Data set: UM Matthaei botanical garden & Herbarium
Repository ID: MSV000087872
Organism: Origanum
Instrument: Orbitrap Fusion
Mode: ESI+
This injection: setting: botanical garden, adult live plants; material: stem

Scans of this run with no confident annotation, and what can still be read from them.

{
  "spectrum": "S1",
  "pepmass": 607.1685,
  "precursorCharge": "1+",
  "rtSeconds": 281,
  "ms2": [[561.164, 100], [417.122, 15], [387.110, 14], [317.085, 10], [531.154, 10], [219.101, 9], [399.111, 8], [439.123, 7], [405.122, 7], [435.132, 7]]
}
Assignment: Ion formula probably C28H31O15+. A better scan would help confirm this.
Assigned peaks: 219.101 C13H15O3+ | 387.110 C20H19O8+ | 439.123 C20H23O11+ | 531.154 C26H27O12+ (loss of C2H4O3) | 561.164 C27H29O13+ (loss of CH2O2)

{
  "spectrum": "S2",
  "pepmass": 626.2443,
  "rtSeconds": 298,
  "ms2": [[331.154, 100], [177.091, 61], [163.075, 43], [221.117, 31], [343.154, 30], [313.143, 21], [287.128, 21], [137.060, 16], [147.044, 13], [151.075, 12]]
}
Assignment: Ion C29H40NO14+, likely [M+NH4]+ of C29H36O14; structure open.
Assigned peaks: 137.060 C8H9O2+ | 147.044 C9H7O2+ | 151.075 C9H11O2+ | 163.075 C10H11O2+ | 177.091 C11H13O2+ | 221.117 C13H17O3+ | 287.128 C17H19O4+ | 313.143 C19H21O4+ | 331.154 C19H23O5+ | 343.154 C20H23O5+
Possible structures for C29H36O14 [M+NH4]+ (probability): 0.19 COc1cc(C2Oc3c(OC)cc(CCCO)cc3C2COC2OC(COC(=O)CC(=O)O)C(O)C(O)C2O)ccc1O (in silico) | 0.81 something else

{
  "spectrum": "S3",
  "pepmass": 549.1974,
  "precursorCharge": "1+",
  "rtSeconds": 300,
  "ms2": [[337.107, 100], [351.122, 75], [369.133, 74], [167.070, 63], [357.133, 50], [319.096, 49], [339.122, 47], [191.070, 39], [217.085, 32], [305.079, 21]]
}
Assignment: Tentatively COc1cc(C2Oc3c(OC)cc(C=CC=O)cc3C2COC2OC(CO)C(O)C(O)C2O)cc(OC)c1O or a related isomer (C27H32O12, [M+H]+). Likely class: 2-arylbenzofuran flavonoids.
Assigned peaks: 167.070 C9H11O3+ | 191.070 C11H11O3+ | 337.107 C20H17O5+ | 351.122 C21H19O5+ | 357.133 C20H21O6+ | 369.133 C21H21O6+
Possible structures for C27H32O12 [M+H]+ (probability): 0.29 COc1cc(C2Oc3c(OC)cc(C=CC=O)cc3C2COC2OC(CO)C(O)C(O)C2O)cc(OC)c1O | 0.71 something else

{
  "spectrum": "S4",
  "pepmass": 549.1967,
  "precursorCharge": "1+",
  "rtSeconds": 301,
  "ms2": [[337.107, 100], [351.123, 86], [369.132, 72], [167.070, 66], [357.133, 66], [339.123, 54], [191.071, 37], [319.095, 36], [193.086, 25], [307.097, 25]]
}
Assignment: Tentatively COc1cc(C2Oc3c(OC)cc(C=CC=O)cc3C2COC2OC(CO)C(O)C(O)C2O)cc(OC)c1O or a related isomer (C27H32O12, [M+H]+). Likely class: 2-arylbenzofuran flavonoids.
Assigned peaks: 167.070 C9H11O3+ | 191.071 C11H11O3+ | 193.086 C11H13O3+ | 307.097 C19H15O4+ | 337.107 C20H17O5+ | 339.123 C20H19O5+ | 351.123 C21H19O5+ | 357.133 C20H21O6+
Possible structures for C27H32O12 [M+H]+ (probability): 0.29 COc1cc(C2Oc3c(OC)cc(C=CC=O)cc3C2COC2OC(CO)C(O)C(O)C2O)cc(OC)c1O | 0.71 something else

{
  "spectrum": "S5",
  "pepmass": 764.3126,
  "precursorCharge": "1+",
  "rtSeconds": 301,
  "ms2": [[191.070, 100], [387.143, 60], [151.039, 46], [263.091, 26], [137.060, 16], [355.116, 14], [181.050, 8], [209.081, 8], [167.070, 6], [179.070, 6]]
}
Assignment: Tentatively COc1cc(C2OC(c3cc(OC)c(OC(CO)C(O)c4ccc(OC5OC(CO)C(O)C(O)C5O)c(OC)c4)c(OC)c3)C3COCC23)ccc1O or a related isomer (C37H46O16, [M+NH4]+). Likely class: Lignan glycosides.
Assigned peaks: 137.060 C8H9O2+ | 151.039 C8H7O3+ | 167.070 C9H11O3+ | 179.070 C10H11O3+ | 181.050 C9H9O4+ | 191.070 C11H11O3+ | 209.081 C11H13O4+ | 263.091 C14H15O5+ | 387.143 C21H23O7+

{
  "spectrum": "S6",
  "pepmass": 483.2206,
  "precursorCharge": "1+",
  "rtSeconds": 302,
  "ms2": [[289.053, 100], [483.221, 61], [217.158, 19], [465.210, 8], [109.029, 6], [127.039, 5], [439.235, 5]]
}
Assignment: Candidate ion formulas, none certain: C22H36NaO10+ (75% of fragment height). If right, neutral C22H36O10, [M+Na]+. Assuming C22H36NaO10+: assigned ions: 465.210 C22H34NaO9+, 289.053 C9H14NaO9+, 217.158 C15H21O+, 127.039 C6H7O3+, 109.029 C6H5O2+. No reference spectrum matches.

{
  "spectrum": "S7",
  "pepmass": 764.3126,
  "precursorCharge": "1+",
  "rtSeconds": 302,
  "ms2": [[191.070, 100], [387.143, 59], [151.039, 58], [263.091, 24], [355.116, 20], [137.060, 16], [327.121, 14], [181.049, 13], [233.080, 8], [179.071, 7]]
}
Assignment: Tentatively COc1cc(C2OC(c3cc(OC)c(OC(CO)C(O)c4ccc(OC5OC(CO)C(O)C(O)C5O)c(OC)c4)c(OC)c3)C3COCC23)ccc1O or a related isomer (C37H46O16, [M+NH4]+). Likely class: Lignan glycosides.
Assigned peaks: 137.060 C8H9O2+ | 151.039 C8H7O3+ | 179.071 C10H11O3+ | 191.070 C11H11O3+ | 387.143 C21H23O7+

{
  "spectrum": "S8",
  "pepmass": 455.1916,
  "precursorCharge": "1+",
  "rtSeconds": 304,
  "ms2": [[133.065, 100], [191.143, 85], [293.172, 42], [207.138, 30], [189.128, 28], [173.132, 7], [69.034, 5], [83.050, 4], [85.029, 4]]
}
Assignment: Ion formula probably C22H31O10+.
Assigned peaks: 69.034 C4H5O+ | 83.050 C5H7O+ | 85.029 C4H5O2+ | 133.065 C9H9O+ | 173.132 C13H17+ | 189.128 C13H17O+ | 191.143 C13H19O+ | 207.138 C13H19O2+

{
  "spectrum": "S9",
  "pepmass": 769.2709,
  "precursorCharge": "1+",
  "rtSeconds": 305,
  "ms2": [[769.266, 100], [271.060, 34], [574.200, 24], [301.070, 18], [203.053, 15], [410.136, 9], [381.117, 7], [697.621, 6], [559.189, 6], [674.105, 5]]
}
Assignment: Ion formula probably C37H46NaO16+. A better scan would help confirm this.
Assigned peaks: 203.053 C6H12NaO6+ | 301.070 C14H14NaO6+ | 381.117 C16H22NaO9+ | 769.266 C37H46NaO16+ precursor

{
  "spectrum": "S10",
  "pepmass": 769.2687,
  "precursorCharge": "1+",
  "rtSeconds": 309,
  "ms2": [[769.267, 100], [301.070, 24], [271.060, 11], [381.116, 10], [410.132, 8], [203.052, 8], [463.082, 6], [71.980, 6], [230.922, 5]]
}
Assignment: Tentatively COc1cc(C2OC(c3cc(OC)c(OC(CO)C(O)c4ccc(OC5OC(CO)C(O)C(O)C5O)c(OC)c4)c(OC)c3)C3COCC23)ccc1O or a related isomer (C37H46O16, [M+Na]+). A better scan would help confirm this.
Assigned peaks: 271.060 C15H11O5+ | 381.116 C16H22NaO9+ | 410.132 C30H18O2+• | 769.267 C37H46NaO16+ precursor

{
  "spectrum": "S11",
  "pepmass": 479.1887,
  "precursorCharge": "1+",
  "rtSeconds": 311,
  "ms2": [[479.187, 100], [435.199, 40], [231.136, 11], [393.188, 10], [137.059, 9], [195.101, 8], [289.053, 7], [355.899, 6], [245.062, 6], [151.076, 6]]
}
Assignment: Mass differences fit CO2 to 435.199, C3H2O3 to 393.188. No formula scored well. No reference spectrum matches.

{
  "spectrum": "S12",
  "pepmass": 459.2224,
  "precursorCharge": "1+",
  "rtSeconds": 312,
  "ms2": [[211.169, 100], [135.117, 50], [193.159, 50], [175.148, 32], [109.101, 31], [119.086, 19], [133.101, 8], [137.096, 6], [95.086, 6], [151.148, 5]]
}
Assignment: Tentatively CC1=CC(=O)CC(C)(C)C1CCC(C)OC1OC(COC(=O)CC(=O)O)C(O)C(O)C1O or a related isomer (C22H34O10, [M+H]+). Likely class: Fatty Acyls.
Assigned peaks: 95.086 C7H11+ | 109.101 C8H13+ | 119.086 C9H11+ | 133.101 C10H13+ | 135.117 C10H15+ | 137.096 C9H13O+ | 151.148 C11H19+ | 175.148 C13H19+ | 193.159 C13H21O+ | 211.169 C13H23O2+
Possible structures for C22H34O10 [M+H]+ (probability): 0.70 CC1=CC(=O)CC(C)(C)C1CCC(C)OC1OC(COC(=O)CC(=O)O)C(O)C(O)C1O | 0.30 something else

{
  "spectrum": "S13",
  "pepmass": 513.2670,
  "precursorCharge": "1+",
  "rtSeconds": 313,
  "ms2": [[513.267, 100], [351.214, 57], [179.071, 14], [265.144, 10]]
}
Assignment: Mass differences fit C6H10O5 to 351.214. Candidate ion formulas, none certain: C24H42NaO10+ (70% of fragment height). If right, neutral C24H42O10, [M+Na]+. Assuming C24H42NaO10+: fragment formulas: 351.214 C18H32NaO5+, 265.144 C15H21O4+, 179.071 C10H11O3+. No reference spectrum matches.

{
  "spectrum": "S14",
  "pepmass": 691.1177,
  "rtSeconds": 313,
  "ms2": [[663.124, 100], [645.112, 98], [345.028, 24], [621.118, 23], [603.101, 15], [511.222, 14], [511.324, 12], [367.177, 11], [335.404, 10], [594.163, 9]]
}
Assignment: Mass differences fit CO to 663.124, CH2O2 to 645.112. No formula scored well. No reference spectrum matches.

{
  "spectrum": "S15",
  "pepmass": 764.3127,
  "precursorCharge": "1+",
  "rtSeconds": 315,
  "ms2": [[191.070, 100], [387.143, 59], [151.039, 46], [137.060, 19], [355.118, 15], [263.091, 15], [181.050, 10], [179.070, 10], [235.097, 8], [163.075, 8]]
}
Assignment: Tentatively COc1cc(C2OC(c3cc(OC)c(OC(CO)C(O)c4ccc(OC5OC(CO)C(O)C(O)C5O)c(OC)c4)c(OC)c3)C3COCC23)ccc1O or a related isomer (C37H46O16, [M+NH4]+). Likely class: Lignan glycosides.
Assigned peaks: 137.060 C8H9O2+ | 151.039 C8H7O3+ | 163.075 C10H11O2+ | 179.070 C10H11O3+ | 181.050 C9H9O4+ | 191.070 C11H11O3+ | 235.097 C13H15O4+ | 263.091 C14H15O5+ | 355.118 C20H19O6+

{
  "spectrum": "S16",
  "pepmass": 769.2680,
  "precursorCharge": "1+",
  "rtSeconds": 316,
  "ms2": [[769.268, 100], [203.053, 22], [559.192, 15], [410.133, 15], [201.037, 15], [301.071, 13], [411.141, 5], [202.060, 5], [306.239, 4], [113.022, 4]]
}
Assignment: Ion C37H46NaO16+, likely [M+Na]+ of C37H46O16; structure open. Likely class: Lignan glycosides.
Assigned peaks: 113.022 C3H6NaO3+ | 201.037 C6H10NaO6+ | 202.060 C10H11NaO3+• | 203.053 C6H12NaO6+ | 410.133 C30H18O2+• | 411.141 C30H19O2+ | 769.268 C37H46NaO16+ precursor

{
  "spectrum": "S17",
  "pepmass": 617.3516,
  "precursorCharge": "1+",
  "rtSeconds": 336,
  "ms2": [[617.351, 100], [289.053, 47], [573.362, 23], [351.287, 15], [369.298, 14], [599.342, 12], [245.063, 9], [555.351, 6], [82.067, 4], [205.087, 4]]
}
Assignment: Ion C29H54NaO12+, likely [M+Na]+ of C29H54O12; structure open.
Assigned peaks: 205.087 C12H13O3+ | 245.063 C8H14NaO7+ | 289.053 C9H14NaO9+ | 351.287 C20H40NaO3+ | 369.298 C20H42NaO4+ | 555.351 C28H52NaO9+ (loss of CH2O3) | 573.362 C28H54NaO10+ (loss of CO2) | 599.342 C29H52NaO11+ (loss of H2O) | 617.351 C29H54NaO12+ precursor

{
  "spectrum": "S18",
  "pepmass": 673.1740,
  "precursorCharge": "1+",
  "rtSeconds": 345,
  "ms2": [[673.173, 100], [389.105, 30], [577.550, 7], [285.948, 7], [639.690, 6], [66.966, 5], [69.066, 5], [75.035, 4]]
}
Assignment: Ion formula probably C30H34NaO16+.

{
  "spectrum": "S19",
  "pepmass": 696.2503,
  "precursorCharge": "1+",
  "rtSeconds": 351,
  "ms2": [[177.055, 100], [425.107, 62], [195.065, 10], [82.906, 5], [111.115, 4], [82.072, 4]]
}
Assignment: Ion formula probably C32H42NO16+.
Assigned peaks: 177.055 C10H9O3+ | 195.065 C10H11O4+ | 425.107 C19H21O11+

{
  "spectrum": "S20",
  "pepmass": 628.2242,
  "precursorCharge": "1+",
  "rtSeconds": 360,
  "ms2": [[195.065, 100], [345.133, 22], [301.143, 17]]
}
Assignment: Ion formula probably C28H38NO15+.
Assigned peaks: 195.065 C10H11O4+ | 301.143 C18H21O4+ | 345.133 C19H21O6+

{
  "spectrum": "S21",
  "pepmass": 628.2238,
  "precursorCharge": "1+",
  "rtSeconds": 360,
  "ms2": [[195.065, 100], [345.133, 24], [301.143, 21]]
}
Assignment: Ion formula probably C28H38NO15+.
Assigned peaks: 195.065 C10H11O4+ | 301.143 C18H21O4+ | 345.133 C19H21O6+

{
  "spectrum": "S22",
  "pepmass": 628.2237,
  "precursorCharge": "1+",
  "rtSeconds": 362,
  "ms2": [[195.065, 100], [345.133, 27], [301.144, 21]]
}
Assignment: Ion formula probably C28H38NO15+.
Assigned peaks: 195.065 C10H11O4+ | 301.144 C18H21O4+ | 345.133 C19H21O6+

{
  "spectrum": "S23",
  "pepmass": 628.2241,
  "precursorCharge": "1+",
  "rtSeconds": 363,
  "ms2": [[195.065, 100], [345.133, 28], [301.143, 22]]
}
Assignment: Ion formula probably C28H38NO15+.
Assigned peaks: 195.065 C10H11O4+ | 301.143 C18H21O4+ | 345.133 C19H21O6+

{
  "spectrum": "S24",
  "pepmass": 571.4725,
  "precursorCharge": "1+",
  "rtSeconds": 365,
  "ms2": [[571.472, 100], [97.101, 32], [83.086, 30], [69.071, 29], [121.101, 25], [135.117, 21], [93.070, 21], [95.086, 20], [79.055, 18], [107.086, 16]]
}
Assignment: Ion formula probably C37H63O4+.
Assigned peaks: 69.071 C5H9+ | 79.055 C6H7+ | 83.086 C6H11+ | 93.070 C7H9+ | 95.086 C7H11+ | 97.101 C7H13+ | 107.086 C8H11+ | 121.101 C9H13+ | 135.117 C10H15+ | 571.472 C37H63O4+ precursor

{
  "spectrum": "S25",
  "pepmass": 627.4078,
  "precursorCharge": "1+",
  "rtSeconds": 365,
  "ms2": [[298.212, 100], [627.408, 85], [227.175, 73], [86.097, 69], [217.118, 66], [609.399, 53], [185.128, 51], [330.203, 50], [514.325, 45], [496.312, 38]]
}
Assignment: Mass differences fit H2O to 609.399. Low-mass fragments fit 86.097 C5H12N+. Often a marker: 86.097 (leucine or isoleucine immonium); isomers are possible. No formula scored well. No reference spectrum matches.

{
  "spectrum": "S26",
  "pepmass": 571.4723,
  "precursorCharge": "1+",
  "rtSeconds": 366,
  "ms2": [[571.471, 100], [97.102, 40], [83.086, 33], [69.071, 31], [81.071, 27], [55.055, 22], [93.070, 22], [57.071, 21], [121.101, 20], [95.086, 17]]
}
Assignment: Ion formula probably C37H63O4+.
Assigned peaks: 55.055 C4H7+ | 57.071 C4H9+ | 69.071 C5H9+ | 81.071 C6H9+ | 83.086 C6H11+ | 93.070 C7H9+ | 95.086 C7H11+ | 97.102 C7H13+ | 121.101 C9H13+ | 571.471 C37H63O4+ precursor

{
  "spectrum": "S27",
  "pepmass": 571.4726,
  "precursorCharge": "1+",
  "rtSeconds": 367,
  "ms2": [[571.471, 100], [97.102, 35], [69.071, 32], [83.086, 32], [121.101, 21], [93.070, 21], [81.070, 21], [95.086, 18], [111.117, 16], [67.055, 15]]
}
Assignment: Ion formula probably C37H63O4+.
Assigned peaks: 67.055 C5H7+ | 69.071 C5H9+ | 81.070 C6H9+ | 83.086 C6H11+ | 93.070 C7H9+ | 95.086 C7H11+ | 97.102 C7H13+ | 111.117 C8H15+ | 121.101 C9H13+ | 571.471 C37H63O4+ precursor

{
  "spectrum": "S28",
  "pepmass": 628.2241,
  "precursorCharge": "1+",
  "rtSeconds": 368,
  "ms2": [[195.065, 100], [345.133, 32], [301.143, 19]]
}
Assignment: Ion formula probably C28H38NO15+.
Assigned peaks: 195.065 C10H11O4+ | 345.133 C19H21O6+

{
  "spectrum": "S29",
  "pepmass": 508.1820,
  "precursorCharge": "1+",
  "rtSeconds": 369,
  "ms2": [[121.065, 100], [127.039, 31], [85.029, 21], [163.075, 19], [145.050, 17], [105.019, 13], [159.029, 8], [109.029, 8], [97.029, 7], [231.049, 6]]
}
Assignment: Ion C24H30NO11+, likely [M+NH4]+ of C24H26O11; structure open.
Assigned peaks: 85.029 C4H5O2+ | 97.029 C5H5O2+ | 105.019 C3H5O4+ | 109.029 C6H5O2+ | 121.065 C8H9O+ | 127.039 C6H7O3+ | 145.050 C6H9O4+ | 159.029 C6H7O5+ | 163.075 C10H11O2+

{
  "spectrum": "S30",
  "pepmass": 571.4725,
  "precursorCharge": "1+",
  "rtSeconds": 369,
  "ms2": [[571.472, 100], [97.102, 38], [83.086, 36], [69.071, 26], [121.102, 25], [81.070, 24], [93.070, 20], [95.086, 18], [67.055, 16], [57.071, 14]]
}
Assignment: Ion formula probably C37H63O4+.
Assigned peaks: 57.071 C4H9+ | 67.055 C5H7+ | 69.071 C5H9+ | 81.070 C6H9+ | 83.086 C6H11+ | 93.070 C7H9+ | 95.086 C7H11+ | 97.102 C7H13+ | 121.102 C9H13+ | 571.472 C37H63O4+ precursor
